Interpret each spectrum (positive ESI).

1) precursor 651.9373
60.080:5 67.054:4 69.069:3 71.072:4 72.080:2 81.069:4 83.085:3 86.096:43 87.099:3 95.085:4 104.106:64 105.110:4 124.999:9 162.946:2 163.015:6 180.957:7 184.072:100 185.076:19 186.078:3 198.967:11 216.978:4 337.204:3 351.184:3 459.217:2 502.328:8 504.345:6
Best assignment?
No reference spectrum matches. Formula: undetermined. By mass alone: 104.106 C5H14NO+, 86.096 C5H12N+. RT 13.4 min.

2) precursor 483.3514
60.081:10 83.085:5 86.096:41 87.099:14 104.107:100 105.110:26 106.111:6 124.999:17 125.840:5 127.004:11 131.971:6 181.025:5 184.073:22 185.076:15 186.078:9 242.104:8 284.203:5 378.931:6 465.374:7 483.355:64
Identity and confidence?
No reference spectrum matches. Formula: undetermined. By mass alone: 104.107 C5H14NO+, 86.096 C5H12N+, 60.081 C3H10N+. RT 13.4 min.

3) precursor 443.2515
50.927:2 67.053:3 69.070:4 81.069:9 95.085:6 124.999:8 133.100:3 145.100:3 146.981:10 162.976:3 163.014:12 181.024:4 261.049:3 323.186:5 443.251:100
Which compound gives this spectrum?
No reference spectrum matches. Tentative formulas, best first: C21H41NaO6P+ (score 0.61, explains 80%). Top candidate: [M+Na]+ of C21H41O6P. If C21H41NaO6P+: peaks explained: 261.049 C8H15NaO6P+, 162.976 C2H5NaO5P+, 146.981 C2H5NaO4P+, 145.100 C11H13+, 133.100 C10H13+, 95.085 C7H11+, 81.069 C6H9+, 69.070 C5H9+, 67.053 C5H7+. RT 13.4 min.

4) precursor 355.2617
55.054:36[C4H7+] 57.069:28[C4H9+] 67.054:64[C5H7+] 69.069:54[C5H9+] 73.046:72 79.054:17[C6H7+] 81.069:100[C6H9+] 83.085:41[C6H11+] 91.057:83 93.069:28[C7H9+] 95.085:91[C7H11+] 97.100:30[C7H13+] 107.085:24[C8H11+] 109.100:54[C8H13+] 119.085:22[C9H11+] 121.100:35[C9H13+] 123.116:32[C9H15+] 133.100:27[C10H13+] 135.116:21[C10H15+] 147.116:21[C11H15+] 149.131:16[C11H17+] 161.131:25[C12H17+ loss of C12H18O2] 163.147:17[C12H19+ loss of C12H16O2] 175.147:16[C13H19+ loss of C11H16O2] 245.225:36[C18H29+ loss of C6H6O2] 263.236:44 268.978:16 285.008:60
Identity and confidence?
Tentative composition C24H35O2+. A better scan would help confirm this. Estimated probability 0.86. RT 13.4 min.

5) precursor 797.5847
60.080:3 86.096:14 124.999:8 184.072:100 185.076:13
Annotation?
Tentative composition C45H83NO8P+. RT 13.4 min.

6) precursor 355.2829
55.054:17[C4H7+] 57.069:17[C4H9+] 67.054:30[C5H7+] 69.069:25[C5H9+] 73.046:64 79.054:11[C6H7+] 81.069:57[C6H9+] 83.085:27[C6H11+] 91.057:100 93.069:13[C7H9+] 95.085:51[C7H11+] 97.100:15[C7H13+] 107.085:15[C8H11+] 109.100:31[C8H13+] 119.085:15[C9H11+] 121.100:20[C9H13+] 123.116:18[C9H15+] 133.101:12[C10H13+] 135.116:14[C10H15+] 147.115:10[C11H15+] 161.131:13[C12H17+ loss of C9H22O4] 163.147:9[C12H19+ loss of C9H20O4] 175.147:8[C13H19+ loss of C8H20O4] 245.225:24[C18H29+ loss of C3H10O4] 263.236:22[C18H31O+ loss of C3H8O3] 268.979:12 285.008:60 286.008:9
Best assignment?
Ion formula C21H39O4+; adduct and structure open. Likely class: Glycerolipids. Estimated probability 1.00. RT 13.4 min.

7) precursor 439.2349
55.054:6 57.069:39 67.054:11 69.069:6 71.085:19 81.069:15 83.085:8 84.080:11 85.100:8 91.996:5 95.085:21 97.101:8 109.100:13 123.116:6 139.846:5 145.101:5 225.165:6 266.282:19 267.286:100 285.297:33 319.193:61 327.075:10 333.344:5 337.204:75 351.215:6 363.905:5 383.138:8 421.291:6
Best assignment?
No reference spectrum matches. Formula: undetermined. By mass alone: 123.116 C9H15+, 109.100 C8H13+, 97.101 C7H13+, 95.085 C7H11+, 85.100 C6H13+, 84.080 C5H10N+, 83.085 C6H11+, 81.069 C6H9+, 71.085 C5H11+, 69.069 C5H9+, 67.054 C5H7+, 57.069 C4H9+, 55.054 C4H7+. RT 13.4 min.

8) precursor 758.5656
60.080:4 86.096:15[C5H12N+] 87.099:3 124.999:9[C2H6O4P+] 146.981:2 184.072:100[C5H15NO4P+] 185.076:21 186.077:9
What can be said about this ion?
Tentatively the lipid PC 34:2 (C42H80NO8P, [M+H]+). Estimated probability 0.52. RT 13.4 min.

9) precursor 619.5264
55.054:37[C4H7+] 57.069:33[C4H9+] 67.054:61[C5H7+] 69.069:64[C5H9+] 71.085:18[C5H11+] 79.054:15[C6H7+] 81.069:93[C6H9+] 83.085:63[C6H11+] 93.069:29[C7H9+] 95.085:100[C7H11+] 97.100:47[C7H13+] 105.069:15[C8H9+] 107.085:26[C8H11+] 109.100:60[C8H13+] 111.116:17[C8H15+] 119.085:19[C9H11+] 121.100:40[C9H13+] 123.116:31[C9H15+] 133.100:20[C10H13+] 135.116:30[C10H15+] 137.132:17[C10H17+] 147.116:19[C11H15+] 149.132:20[C11H17+] 339.289:16 527.480:25 545.490:18[C36H65O3+ loss of C3H6O2] 601.517:19[C39H69O4+ loss of H2O] 619.530:36[C39H71O5+ (precursor)]
What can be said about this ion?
C39H71O5+; most likely C39H70O5 as [M+H]+. No structure assigned. Estimated probability 0.82. RT 13.4 min.

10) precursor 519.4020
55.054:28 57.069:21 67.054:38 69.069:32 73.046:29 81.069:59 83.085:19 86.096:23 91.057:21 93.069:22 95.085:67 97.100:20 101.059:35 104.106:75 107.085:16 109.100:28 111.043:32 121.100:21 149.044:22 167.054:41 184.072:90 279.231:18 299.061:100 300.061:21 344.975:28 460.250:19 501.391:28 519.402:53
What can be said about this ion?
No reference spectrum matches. Formula: undetermined. By mass alone: 121.100 C9H13+, 111.043 C6H7O2+, 109.100 C8H13+, 107.085 C8H11+, 104.106 C5H14NO+, 101.059 C5H9O2+, 97.100 C7H13+, 95.085 C7H11+, 93.069 C7H9+, 86.096 C5H12N+, 83.085 C6H11+, 81.069 C6H9+, 69.069 C5H9+, 67.054 C5H7+, 57.069 C4H9+, 55.054 C4H7+. RT 13.4 min.

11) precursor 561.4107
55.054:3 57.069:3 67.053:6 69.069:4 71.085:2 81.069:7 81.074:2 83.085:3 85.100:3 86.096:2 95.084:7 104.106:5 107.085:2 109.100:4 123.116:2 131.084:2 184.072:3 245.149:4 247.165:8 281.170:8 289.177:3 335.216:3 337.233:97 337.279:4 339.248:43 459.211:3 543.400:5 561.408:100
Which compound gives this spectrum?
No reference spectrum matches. Formula: undetermined. By mass alone: 95.084 C7H11+, 81.069 C6H9+, 67.053 C5H7+. RT 13.5 min.

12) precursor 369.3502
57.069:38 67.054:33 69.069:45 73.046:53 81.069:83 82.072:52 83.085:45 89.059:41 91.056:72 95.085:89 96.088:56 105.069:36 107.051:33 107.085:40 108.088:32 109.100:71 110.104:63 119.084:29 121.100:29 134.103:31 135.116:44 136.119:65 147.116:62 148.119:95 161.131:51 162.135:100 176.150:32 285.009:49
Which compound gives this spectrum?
Tentative composition C27H45+. Much of the strong signal is not assigned to this ion. RT 13.5 min.

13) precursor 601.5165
55.054:39[C4H7+] 57.069:30[C4H9+] 67.054:81[C5H7+] 68.057:16 69.069:55[C5H9+] 70.073:10 71.085:19[C5H11+] 79.053:17[C6H7+] 81.069:100[C6H9+] 82.072:23 83.085:50[C6H11+] 84.088:12 85.100:12[C6H13+] 93.069:31[C7H9+] 95.085:95[C7H11+] 96.088:26 97.100:30[C7H13+] 98.104:9 107.085:21[C8H11+] 109.100:46[C8H13+] 110.104:16 111.116:10[C8H15+] 121.100:28[C9H13+] 122.104:10 123.116:22[C9H15+] 135.116:21[C10H15+] 137.132:10[C10H17+] 149.131:10[C11H17+]
Annotation?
C39H69O4+; most likely C39H70O5 as [M+H-H2O]+. No structure assigned. Likely class: Glycerolipids. Estimated probability 0.89. RT 13.5 min.

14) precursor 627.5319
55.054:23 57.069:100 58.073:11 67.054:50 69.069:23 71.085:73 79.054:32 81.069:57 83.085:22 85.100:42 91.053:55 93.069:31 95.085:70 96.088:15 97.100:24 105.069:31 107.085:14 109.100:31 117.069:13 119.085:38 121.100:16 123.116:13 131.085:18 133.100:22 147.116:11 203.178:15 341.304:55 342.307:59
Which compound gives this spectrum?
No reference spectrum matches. Tentative formulas, best first: C41H71O4+ (score 0.90, explains 94%). Top candidate: [M+H]+ of C41H70O4. If C41H71O4+: peaks explained: 341.304 C21H41O3+, 203.178 C15H23+, 147.116 C11H15+, 133.100 C10H13+, 131.085 C10H11+, 123.116 C9H15+, 121.100 C9H13+, 119.085 C9H11+, 117.069 C9H9+, 109.100 C8H13+, 107.085 C8H11+, 105.069 C8H9+, 97.100 C7H13+, 95.085 C7H11+, 93.069 C7H9+, 91.053 C7H7+, 85.100 C6H13+, 83.085 C6H11+, 81.069 C6H9+, 79.054 C6H7+, 71.085 C5H11+, 69.069 C5H9+, 67.054 C5H7+, 57.069 C4H9+, 55.054 C4H7+. RT 13.5 min.

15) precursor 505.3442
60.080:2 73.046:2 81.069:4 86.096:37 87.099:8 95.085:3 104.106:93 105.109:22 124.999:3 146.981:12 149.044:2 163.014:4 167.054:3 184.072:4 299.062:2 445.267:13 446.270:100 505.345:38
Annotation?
Ion formula C24H52NNaO6P+; adduct and structure open. Likely class: Glycerophospholipids. The selected precursor is its M+1 isotope peak. Estimated probability 0.97. RT 13.5 min.

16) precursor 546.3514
57.033:3 57.069:11[C4H9+] 69.069:2 71.072:2 71.085:9[C5H11+] 81.069:3 83.085:3 85.101:6[C6H13+] 86.096:32[C5H12N+] 95.085:5[C7H11+] 97.101:3 104.106:4[C5H14NO+] 109.100:3 146.981:100[C2H5NaO4P+] 184.072:3 262.252:2 285.278:3 341.304:45[C24H39N+•] 487.278:34 546.352:12[C26H54NNaO7P+ (precursor)]
What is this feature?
C26H54NNaO7P+; most likely C26H54NO7P as [M+Na]+. No structure assigned. Likely class: Glycerophospholipids. Estimated probability 1.00. RT 13.5 min.

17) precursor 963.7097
86.096:11[C5H12N+] 104.106:100[C5H14NO+] 184.072:15[C5H15NO4P+] 267.743:5 449.110:6 451.197:5 482.357:15[C24H53NO6P+]
What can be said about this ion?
Likely the lipid LPC O-16:0 (C24H52NO6P, [2M+H]+). Another ion of the same compound would help confirm this. Estimated probability 0.84. RT 13.5 min.

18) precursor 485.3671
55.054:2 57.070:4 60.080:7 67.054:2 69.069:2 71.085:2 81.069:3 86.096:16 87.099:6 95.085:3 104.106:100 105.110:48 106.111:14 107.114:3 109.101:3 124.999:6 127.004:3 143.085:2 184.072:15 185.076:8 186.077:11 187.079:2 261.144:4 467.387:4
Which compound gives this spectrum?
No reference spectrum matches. Formula: undetermined. By mass alone: 104.106 C5H14NO+, 86.096 C5H12N+, 60.080 C3H10N+. RT 13.5 min.

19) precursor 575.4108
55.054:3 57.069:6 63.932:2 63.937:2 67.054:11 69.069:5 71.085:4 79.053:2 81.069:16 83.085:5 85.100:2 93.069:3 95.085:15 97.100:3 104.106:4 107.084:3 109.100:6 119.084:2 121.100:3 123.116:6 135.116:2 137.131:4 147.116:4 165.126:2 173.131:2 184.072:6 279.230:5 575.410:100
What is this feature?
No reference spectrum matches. Formula: undetermined. By mass alone: 173.131 C13H17+, 165.126 C11H17O+, 147.116 C11H15+, 137.131 C10H17+, 135.116 C10H15+, 123.116 C9H15+, 121.100 C9H13+, 119.084 C9H11+, 109.100 C8H13+, 107.084 C8H11+, 104.106 C5H14NO+, 97.100 C7H13+, 95.085 C7H11+, 93.069 C7H9+, 85.100 C6H13+, 83.085 C6H11+, 81.069 C6H9+, 79.053 C6H7+, 71.085 C5H11+, 69.069 C5H9+, 67.054 C5H7+, 57.069 C4H9+, 55.054 C4H7+. RT 13.5 min.

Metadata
Organism: Homo sapiens
Mass spectrometer: Orbitrap Fusion Lumos
Study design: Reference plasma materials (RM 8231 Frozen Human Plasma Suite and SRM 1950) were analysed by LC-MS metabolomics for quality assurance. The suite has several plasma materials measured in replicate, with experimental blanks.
Extract: cold ethanol protein precipitation
Material: plasma (NIST RM 8231 suite)
Method: C18 HSS T3, positive mode
Group: suite 3 material A
Dataset: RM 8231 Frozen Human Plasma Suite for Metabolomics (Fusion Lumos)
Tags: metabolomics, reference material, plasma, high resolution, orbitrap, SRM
